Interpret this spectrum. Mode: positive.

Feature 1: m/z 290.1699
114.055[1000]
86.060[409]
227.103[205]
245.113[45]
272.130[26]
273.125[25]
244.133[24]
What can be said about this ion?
Small ions: 114.055 C5H8NO2+, 86.060 C4H8NO+. It comes off at 113 s.

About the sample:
Source given for the study: environmental samples
Mass spectrometer: Q Exactive
Sample: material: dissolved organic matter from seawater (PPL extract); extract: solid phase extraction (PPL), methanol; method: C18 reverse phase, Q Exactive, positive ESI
Data set: Lab ETNP 2017 and 2018
